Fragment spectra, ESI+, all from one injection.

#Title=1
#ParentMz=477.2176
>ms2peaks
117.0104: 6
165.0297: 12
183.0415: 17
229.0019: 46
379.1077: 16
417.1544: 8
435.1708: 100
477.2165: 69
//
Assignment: Tentative composition C22H39O7P2+. Class: Benzene and substituted derivatives. Retention 237 s.
Assigned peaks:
- m/z 229.0019 C5H11O6P2+
- m/z 379.1077 C15H25O7P2+ loss of C7H14
- m/z 435.1708 C19H33O7P2+ loss of C3H6
- m/z 477.2165 C22H39O7P2+ (precursor)

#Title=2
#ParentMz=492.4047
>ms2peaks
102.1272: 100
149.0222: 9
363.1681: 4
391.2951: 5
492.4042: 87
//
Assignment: Tentative composition C30H54NO4+. This scan alone may not settle the call. Retention 217 s.
Assigned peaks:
- m/z 102.1272 C6H16N+
- m/z 149.0222 C8H5O3+
- m/z 492.4042 C30H54NO4+ (precursor)

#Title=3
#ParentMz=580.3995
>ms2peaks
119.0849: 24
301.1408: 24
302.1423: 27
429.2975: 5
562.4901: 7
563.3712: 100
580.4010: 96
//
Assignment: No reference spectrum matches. No formula scored well. Mass differences fit NH3 to 563.3712. Fragments with one fitting formula: 119.0849 C9H11+. Retention 235 s.

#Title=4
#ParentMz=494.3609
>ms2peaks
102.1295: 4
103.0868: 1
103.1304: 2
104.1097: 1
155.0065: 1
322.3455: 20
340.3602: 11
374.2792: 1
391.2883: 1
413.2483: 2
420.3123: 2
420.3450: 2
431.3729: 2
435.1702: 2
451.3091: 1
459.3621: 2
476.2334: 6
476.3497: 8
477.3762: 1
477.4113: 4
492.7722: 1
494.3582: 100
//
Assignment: Probably LPE O-20:1, C25H52NO6P, as [M+H]+. This scan alone may not settle the call. Retention 230 s.
Assigned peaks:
- m/z 322.3455 C22H44N+
- m/z 476.3497 C25H51NO5P+ loss of H2O
- m/z 494.3582 C25H53NO6P+ (precursor)

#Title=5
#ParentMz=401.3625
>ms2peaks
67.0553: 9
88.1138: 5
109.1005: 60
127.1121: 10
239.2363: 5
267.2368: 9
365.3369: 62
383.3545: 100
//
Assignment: Tentative composition C24H49O4+. Another ion of the same compound would help confirm this. Retention 216 s.

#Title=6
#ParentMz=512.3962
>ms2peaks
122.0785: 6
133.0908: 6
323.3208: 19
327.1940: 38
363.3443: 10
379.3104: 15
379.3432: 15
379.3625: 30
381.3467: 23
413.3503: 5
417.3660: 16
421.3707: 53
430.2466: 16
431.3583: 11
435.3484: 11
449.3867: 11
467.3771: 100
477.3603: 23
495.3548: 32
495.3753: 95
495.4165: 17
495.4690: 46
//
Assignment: Tentative composition C29H54NO6+. This scan alone may not settle the call. Retention 232 s.

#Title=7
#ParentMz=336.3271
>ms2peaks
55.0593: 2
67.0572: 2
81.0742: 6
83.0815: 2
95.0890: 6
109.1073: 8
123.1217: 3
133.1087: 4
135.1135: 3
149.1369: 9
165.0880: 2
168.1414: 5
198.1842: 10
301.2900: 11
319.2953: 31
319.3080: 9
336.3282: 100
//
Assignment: The ion is C22H42NO+. This scan alone may not settle the call. Retention 231 s.

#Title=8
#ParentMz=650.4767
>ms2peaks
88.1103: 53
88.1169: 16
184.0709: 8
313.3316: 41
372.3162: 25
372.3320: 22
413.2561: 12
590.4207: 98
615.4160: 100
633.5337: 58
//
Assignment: Tentative composition C34H69NO8P+. Retention 237 s.

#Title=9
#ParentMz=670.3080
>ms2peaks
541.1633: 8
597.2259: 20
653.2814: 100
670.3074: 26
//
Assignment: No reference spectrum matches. Candidate ion formulas, none certain: C38H44N3O8+ (90% of fragment height). Mass differences fit NH3 to 653.2814. Retention 220 s.

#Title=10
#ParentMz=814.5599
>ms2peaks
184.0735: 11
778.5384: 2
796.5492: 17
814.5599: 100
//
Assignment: Tentative composition C44H81NO10P+. Retention 228 s.
Assigned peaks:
- m/z 184.0735 C5H15NO4P+
- m/z 778.5384 C44H77NO8P+ loss of 2 H2O
- m/z 796.5492 C44H79NO9P+ loss of H2O
- m/z 814.5599 C44H81NO10P+ (precursor)

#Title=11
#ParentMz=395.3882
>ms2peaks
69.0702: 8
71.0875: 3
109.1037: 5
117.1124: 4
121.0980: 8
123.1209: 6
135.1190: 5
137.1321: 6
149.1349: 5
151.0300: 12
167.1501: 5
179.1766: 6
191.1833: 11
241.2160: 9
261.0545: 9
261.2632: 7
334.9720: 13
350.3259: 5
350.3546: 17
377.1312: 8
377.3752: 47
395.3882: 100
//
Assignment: Ion C26H51O2+, likely [M+H]+ of C26H50O2; structure open. Retention 224 s.

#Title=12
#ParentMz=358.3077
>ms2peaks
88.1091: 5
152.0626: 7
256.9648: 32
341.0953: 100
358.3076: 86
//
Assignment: The ion is C22H41NNaO+. Another ion of the same compound would help confirm this. Retention 231 s.

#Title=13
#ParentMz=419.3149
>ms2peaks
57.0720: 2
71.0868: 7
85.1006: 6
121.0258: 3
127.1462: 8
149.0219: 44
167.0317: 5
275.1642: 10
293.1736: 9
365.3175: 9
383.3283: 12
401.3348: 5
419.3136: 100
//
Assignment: The ion is C26H43O4+. This scan alone may not settle the call. Retention 239 s.

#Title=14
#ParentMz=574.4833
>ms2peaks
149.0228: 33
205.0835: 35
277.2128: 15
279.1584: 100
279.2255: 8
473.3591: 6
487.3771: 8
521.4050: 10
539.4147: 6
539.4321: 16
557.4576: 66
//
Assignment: Tentative composition C36H64NO4+. Retention 219 s.
Assigned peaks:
- m/z 149.0228 C8H5O3+
- m/z 279.1584 C16H23O4+
- m/z 487.3771 C31H51O4+ loss of C5H13N
- m/z 557.4576 C36H61O4+ loss of NH3

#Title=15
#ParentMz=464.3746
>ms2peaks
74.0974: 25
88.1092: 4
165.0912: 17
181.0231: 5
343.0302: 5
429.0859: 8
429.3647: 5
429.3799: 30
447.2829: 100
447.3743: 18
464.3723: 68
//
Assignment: Tentative composition C28H50NO4+. This scan alone may not settle the call. Retention 219 s.

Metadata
Sample: run type: pooled QC
Study: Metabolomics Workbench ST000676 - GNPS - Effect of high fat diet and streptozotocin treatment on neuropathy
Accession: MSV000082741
